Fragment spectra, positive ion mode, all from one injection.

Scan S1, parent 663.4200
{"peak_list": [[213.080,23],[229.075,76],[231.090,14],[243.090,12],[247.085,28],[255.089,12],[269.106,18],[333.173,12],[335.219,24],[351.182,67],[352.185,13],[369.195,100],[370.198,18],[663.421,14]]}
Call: Unassigned. Retention 224 s.

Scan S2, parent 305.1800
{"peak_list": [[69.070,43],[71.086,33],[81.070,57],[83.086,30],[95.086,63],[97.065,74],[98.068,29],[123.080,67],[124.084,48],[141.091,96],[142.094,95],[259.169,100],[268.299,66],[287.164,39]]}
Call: Low-mass fragments fit 95.086 C7H11+, 83.086 C6H11+, 81.070 C6H9+, 71.086 C5H11+, 69.070 C5H9+. Retention 226 s.

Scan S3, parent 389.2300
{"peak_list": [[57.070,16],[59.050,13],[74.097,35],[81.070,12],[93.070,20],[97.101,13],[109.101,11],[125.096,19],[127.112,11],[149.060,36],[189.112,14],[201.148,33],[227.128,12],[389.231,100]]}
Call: Low-mass fragments fit 109.101 C8H13+, 97.101 C7H13+, 93.070 C7H9+, 81.070 C6H9+, 74.097 C4H12N+, 59.050 C3H7O+, 57.070 C4H9+. Retention 230 s.

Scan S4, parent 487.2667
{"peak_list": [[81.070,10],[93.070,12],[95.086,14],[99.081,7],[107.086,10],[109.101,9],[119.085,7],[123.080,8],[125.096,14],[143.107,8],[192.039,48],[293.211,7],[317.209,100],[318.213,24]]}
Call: Best ion formula, uncertain: C26H40NaO7+. This ion alone may not settle the call. Confidence 0.53. Retention 239 s.
Peak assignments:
81.070 = C6H9+
93.070 = C7H9+
95.086 = C7H11+
99.081 = C6H11O+
107.086 = C8H11+
109.101 = C8H13+
119.085 = C9H11+
123.080 = C8H11O+
125.096 = C8H13O+
143.107 = C8H15O2+
192.039 = C8H9NaO4+•
317.209 = C18H30NaO3+

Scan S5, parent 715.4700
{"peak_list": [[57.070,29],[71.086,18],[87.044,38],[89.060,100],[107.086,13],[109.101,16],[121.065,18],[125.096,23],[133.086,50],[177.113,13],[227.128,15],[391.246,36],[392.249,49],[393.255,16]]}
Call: Low-mass fragments fit 121.065 C8H9O+, 109.101 C8H13+, 107.086 C8H11+, 89.060 C4H9O2+, 87.044 C4H7O2+, 71.086 C5H11+, 57.070 C4H9+. Often a marker: 89.060 (polyethylene glycol unit); isomers are possible. Retention 246 s.

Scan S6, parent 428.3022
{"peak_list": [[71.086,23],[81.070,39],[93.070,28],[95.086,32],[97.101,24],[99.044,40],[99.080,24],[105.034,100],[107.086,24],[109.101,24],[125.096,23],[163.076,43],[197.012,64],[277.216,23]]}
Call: Best ion formula, uncertain: C23H42NO6+. This scan alone may not settle the call. Confidence 0.85. Retention 252 s.
Peak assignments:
71.086 = C5H11+
81.070 = C6H9+
93.070 = C7H9+
95.086 = C7H11+
97.101 = C7H13+
99.044 = C5H7O2+
99.080 = C6H11O+
105.034 = C7H5O+
107.086 = C8H11+
109.101 = C8H13+
125.096 = C8H13O+
163.076 = C10H11O2+
277.216 = C18H29O2+

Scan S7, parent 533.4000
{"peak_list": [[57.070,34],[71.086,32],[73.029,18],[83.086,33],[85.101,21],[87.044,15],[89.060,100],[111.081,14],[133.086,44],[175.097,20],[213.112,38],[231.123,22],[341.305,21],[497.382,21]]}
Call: Low-mass fragments fit 89.060 C4H9O2+, 87.044 C4H7O2+, 85.101 C6H13+, 83.086 C6H11+, 73.029 C3H5O2+, 71.086 C5H11+, 57.070 C4H9+. Often a marker: 89.060 (polyethylene glycol unit); isomers are possible. Retention 332 s.

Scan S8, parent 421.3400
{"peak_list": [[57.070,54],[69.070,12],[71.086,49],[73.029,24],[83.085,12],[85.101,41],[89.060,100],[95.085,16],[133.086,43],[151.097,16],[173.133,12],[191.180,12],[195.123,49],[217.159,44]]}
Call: Low-mass fragments fit 173.133 C13H17+, 95.085 C7H11+, 89.060 C4H9O2+, 85.101 C6H13+, 83.085 C6H11+, 73.029 C3H5O2+, 71.086 C5H11+, 69.070 C5H9+, 57.070 C4H9+. Often a marker: 89.060 (polyethylene glycol unit); isomers are possible. Retention 352 s.

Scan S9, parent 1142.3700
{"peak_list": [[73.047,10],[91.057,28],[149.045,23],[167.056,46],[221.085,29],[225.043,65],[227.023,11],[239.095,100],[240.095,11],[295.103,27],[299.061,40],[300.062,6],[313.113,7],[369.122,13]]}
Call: Likely siloxane background ion. Confidence 0.95. Retention 358 s.

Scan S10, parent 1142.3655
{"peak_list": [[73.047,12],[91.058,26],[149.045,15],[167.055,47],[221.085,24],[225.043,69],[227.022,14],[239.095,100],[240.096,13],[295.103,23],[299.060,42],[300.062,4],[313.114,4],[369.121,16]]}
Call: Likely siloxane background ion. Confidence 0.95. Retention 457 s.

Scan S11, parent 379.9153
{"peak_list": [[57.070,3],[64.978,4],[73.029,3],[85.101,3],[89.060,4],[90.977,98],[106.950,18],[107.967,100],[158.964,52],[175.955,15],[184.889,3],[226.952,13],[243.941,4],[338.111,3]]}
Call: Likely inorganic or metal-containing ion. Confidence 0.80. Retention 459 s.

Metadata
Source: Homo sapiens
Instrument: Q Exactive
Study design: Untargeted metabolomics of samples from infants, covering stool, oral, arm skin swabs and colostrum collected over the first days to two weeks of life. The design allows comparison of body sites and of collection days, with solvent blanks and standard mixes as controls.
Material: oral cavity swab
Time: day 2
Extract: ethanol-water (9:1)
Method: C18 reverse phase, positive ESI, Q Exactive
